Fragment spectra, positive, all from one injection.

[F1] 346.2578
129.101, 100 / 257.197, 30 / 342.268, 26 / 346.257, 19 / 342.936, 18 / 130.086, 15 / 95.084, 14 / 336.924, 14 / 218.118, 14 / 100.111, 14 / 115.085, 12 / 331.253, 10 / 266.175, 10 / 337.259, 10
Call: Fragments with one fitting formula: 115.085 C5H11N2O+, 100.111 C6H14N+. Tentative formulas, best first: C19H32N5O+, score 0.09. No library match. RT = 378 s

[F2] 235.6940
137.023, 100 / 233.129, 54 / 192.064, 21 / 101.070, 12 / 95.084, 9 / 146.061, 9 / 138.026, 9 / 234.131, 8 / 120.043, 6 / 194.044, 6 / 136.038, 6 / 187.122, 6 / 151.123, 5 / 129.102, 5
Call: Formula: undetermined. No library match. RT = 320 s

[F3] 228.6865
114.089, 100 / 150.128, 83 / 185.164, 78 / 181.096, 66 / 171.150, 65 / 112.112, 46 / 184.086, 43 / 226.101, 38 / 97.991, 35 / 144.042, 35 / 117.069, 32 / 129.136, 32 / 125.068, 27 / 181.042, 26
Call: Formula: undetermined. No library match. RT = 262 s

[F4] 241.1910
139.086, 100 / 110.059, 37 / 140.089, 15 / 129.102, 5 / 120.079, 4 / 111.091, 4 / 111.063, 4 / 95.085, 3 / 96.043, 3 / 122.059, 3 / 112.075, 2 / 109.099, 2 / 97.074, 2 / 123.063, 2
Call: Tentative formulas, best first: C13H25N2O2+, score 0.16. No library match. RT = 369 s

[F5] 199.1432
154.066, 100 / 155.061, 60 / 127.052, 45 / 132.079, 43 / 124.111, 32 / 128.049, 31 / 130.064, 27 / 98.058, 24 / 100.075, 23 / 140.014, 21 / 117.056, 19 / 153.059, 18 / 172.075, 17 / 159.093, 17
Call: Precursor loses C2H5NO2 to 124.111. Formula: undetermined. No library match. RT = 293 s

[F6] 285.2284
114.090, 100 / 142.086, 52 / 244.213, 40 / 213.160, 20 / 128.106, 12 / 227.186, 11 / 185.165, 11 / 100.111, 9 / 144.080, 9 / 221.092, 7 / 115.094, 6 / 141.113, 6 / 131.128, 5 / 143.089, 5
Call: Fragments with one fitting formula: 131.128 C5H15N4+, 100.111 C6H14N+. Formula: undetermined. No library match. RT = 276 s

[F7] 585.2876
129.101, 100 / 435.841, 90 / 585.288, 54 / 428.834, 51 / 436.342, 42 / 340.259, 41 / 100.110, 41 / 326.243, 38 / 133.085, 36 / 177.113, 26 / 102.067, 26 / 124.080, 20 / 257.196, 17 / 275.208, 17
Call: Fragments with one fitting formula: 100.110 C6H14N+. Formula: undetermined. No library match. RT = 396 s

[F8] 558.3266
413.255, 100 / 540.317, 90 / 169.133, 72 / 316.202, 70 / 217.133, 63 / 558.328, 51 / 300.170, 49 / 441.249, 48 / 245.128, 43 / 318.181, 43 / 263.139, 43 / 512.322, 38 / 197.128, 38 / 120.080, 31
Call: Best ion formula, uncertain: C29H44N5O6+. Estimated probability 0.58. RT = 381 s.
Peaks: 120.080 = C8H10N+; 169.133 = C9H17N2O+; 197.128 = C10H17N2O2+; 217.133 = C13H17N2O+; 441.249 = C24H33N4O4+; 512.322 = C28H42N5O4+; 540.317 = C29H42N5O5+; 558.328 = C29H44N5O6+ precursor

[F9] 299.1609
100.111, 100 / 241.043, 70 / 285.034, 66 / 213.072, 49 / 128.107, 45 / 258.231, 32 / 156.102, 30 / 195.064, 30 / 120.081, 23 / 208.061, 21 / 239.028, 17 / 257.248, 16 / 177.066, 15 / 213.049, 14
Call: Fragments with one fitting formula: 100.111 C6H14N+. Formula: undetermined. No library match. RT = 310 s

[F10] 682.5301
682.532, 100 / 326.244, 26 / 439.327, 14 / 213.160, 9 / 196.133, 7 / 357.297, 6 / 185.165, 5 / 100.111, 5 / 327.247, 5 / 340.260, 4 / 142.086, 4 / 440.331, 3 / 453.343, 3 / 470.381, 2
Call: Ion C34H68N9O5+, likely [M+H]+ of C34H67N9O5; structure open. Class: Carboxylic acids and derivatives. A better scan would help confirm this. Estimated probability 0.83. RT = 314 s.
Peaks: 100.111 = C6H14N+; 142.086 = C7H12NO2+; 185.165 = C10H21N2O+; 196.133 = C11H18NO2+; 213.160 = C11H21N2O2+; 682.532 = C34H68N9O5+ precursor

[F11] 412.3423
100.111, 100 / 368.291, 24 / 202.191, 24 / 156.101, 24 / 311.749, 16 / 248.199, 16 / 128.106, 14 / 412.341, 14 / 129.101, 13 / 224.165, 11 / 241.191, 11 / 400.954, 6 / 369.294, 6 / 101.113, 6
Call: Fragments with one fitting formula: 100.111 C6H14N+. Tentative formulas, best first: C24H46NO4+, score 0.29. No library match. RT = 404 s

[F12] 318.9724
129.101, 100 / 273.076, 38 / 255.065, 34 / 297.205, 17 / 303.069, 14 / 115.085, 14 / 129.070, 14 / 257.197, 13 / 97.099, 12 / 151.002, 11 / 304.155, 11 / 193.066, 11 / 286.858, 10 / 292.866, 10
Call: Fragments with one fitting formula: 115.085 C5H11N2O+, 97.099 C7H13+. Formula: undetermined. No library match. RT = 405 s

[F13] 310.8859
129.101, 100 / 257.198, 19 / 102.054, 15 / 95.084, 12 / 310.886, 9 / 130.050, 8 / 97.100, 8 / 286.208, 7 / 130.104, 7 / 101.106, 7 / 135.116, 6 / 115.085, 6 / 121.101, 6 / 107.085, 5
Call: Fragments with one fitting formula: 102.054 C4H8NO2+, 101.106 C5H13N2+, 97.100 C7H13+. Formula: undetermined. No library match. RT = 388 s

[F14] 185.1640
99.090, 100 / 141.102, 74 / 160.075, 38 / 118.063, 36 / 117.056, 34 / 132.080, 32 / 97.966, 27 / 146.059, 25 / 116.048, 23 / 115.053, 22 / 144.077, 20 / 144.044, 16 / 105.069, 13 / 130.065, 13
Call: Fragments with one fitting formula: 99.090 C5H11N2+. Formula: undetermined. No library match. RT = 299 s

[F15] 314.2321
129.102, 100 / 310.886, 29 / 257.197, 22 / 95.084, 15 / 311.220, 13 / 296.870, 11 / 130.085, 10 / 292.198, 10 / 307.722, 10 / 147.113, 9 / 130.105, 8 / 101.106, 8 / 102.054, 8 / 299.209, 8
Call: Fragments with one fitting formula: 102.054 C4H8NO2+, 101.106 C5H13N2+. Formula: undetermined. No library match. RT = 385 s

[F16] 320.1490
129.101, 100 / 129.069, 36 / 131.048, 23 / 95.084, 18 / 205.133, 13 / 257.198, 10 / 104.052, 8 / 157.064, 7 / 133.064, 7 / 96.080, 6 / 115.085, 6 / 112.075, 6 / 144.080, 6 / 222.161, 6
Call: Fragments with one fitting formula: 115.085 C5H11N2O+. Tentative formulas, best first: C17H23ClN3O+, score 0.12. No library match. RT = 395 s

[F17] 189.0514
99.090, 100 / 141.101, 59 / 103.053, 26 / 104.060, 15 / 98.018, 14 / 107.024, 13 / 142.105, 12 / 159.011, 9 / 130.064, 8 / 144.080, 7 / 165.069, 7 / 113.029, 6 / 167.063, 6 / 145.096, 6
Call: Ion formula C9H10NaO3+; adduct and structure open. Another ion of the same compound would help confirm this. Some main peaks are unassigned, so the spectrum may be mixed. RT = 261 s

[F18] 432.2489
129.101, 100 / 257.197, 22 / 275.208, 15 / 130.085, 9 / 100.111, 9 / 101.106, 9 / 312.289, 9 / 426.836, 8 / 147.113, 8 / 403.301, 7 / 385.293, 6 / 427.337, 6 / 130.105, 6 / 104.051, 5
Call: Fragments with one fitting formula: 101.106 C5H13N2+, 100.111 C6H14N+. Formula: undetermined. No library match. RT = 392 s

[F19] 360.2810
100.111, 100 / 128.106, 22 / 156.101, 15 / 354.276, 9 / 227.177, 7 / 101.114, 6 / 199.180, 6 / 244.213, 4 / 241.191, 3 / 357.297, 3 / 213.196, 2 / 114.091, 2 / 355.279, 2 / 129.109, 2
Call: Fragments with one fitting formula: 100.111 C6H14N+. Tentative formulas, best first: C18H38N3O4+, score 0.17. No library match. RT = 352 s

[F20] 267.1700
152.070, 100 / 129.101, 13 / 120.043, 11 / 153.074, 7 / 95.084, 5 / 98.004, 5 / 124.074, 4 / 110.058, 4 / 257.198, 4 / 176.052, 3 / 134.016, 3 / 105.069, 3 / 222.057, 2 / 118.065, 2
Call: Best ion formula, uncertain: C14H23N2O3+. Estimated probability 0.58. RT = 346 s.
Peaks: 95.084 = C7H11+; 120.043 = C7H6NO+; 124.074 = C7H10NO+; 129.101 = C6H13N2O+; 152.070 = C8H10NO2+

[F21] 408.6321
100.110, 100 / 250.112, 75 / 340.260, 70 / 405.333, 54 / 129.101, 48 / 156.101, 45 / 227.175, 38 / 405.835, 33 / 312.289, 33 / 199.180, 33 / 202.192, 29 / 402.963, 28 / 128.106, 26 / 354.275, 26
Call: Fragments with one fitting formula: 100.110 C6H14N+. Formula: undetermined. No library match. RT = 389 s

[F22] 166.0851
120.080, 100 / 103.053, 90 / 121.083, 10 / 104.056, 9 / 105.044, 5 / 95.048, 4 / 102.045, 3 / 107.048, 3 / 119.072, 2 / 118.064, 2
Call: Likely Phenylalanine, NC(Cc1ccccc1)C(=O)O (C9H11NO2, [M+H]+). Class: Carboxylic acids and derivatives. Estimated probability 0.76. RT = 269 s.
Ranked candidates for C9H11NO2 [M+H]+: Phenylalanine, NC(Cc1ccccc1)C(=O)O 0.76; none of these 0.24
Peaks: 103.053 = C8H7+; 120.080 = C8H10N+ phenylalanine immonium

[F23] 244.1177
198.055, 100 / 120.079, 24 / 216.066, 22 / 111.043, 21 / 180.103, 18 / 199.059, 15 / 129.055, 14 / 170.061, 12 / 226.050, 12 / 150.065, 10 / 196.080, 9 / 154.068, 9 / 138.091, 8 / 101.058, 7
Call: Best ion formula, uncertain: C11H18NO5+. A better scan would help confirm this. Some main peaks are unassigned, so the spectrum may be mixed. RT = 278 s

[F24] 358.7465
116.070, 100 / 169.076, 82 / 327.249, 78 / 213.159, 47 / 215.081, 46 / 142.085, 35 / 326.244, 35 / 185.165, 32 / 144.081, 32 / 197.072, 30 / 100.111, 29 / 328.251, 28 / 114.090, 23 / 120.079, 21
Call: Fragments with one fitting formula: 116.070 C5H10NO2+, 100.111 C6H14N+. Formula: undetermined. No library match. RT = 266 s

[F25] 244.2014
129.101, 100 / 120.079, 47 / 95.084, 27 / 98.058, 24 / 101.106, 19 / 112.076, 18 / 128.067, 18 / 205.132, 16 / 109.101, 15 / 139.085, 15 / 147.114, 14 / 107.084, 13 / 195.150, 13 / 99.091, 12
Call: Fragments with one fitting formula: 101.106 C5H13N2+, 99.091 C5H11N2+. Tentative formulas, best first: C12H26N3O2+, score 0.11. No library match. RT = 410 s

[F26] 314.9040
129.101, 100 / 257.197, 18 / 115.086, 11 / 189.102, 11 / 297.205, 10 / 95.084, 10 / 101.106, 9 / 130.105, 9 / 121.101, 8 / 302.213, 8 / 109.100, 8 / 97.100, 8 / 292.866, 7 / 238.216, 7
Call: Fragments with one fitting formula: 101.106 C5H13N2+, 97.100 C7H13+. Formula: undetermined. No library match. RT = 407 s

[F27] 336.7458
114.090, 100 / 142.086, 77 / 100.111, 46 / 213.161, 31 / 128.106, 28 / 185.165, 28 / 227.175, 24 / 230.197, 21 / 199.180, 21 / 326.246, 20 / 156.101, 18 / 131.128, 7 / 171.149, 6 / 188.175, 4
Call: Fragments with one fitting formula: 131.128 C5H15N4+, 100.111 C6H14N+. Formula: undetermined. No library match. RT = 308 s

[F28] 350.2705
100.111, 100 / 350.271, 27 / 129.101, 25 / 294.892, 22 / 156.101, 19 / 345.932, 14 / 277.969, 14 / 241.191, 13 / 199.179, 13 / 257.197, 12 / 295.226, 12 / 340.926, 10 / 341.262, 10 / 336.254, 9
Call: Best ion formula, uncertain: C21H36NO3+. A better scan would help confirm this. Estimated probability 0.86. RT = 357 s.
Peaks: 100.111 = C6H14N+; 156.101 = C8H14NO2+; 241.191 = C18H25+; 295.226 = C18H31O3+; 336.254 = C20H34NO3+; 350.271 = C21H36NO3+ precursor

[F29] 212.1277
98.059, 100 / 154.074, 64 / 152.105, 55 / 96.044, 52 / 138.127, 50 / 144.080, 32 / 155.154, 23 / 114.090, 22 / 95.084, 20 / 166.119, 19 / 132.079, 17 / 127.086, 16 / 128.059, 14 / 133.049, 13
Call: Best ion formula, uncertain: C11H18NO3+. Estimated probability 0.84. RT = 324 s.
Peaks: 95.084 = C7H11+; 96.044 = C5H6NO+; 98.059 = C5H8NO+; 114.090 = C6H12NO+; 132.079 = C9H10N+; 138.127 = C9H16N+; 144.080 = C10H10N+; 152.105 = C9H14NO+

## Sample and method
Species: Photorhabdus or Xenorhabdus
MS platform: impact
Preparation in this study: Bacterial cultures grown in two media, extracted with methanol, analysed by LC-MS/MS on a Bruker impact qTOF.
Method: Bruker impact qTOF LC-MS/MS
Extract: methanol
Material: bacterial culture extract
Dataset: PhotoXeno Thai screen
Accession: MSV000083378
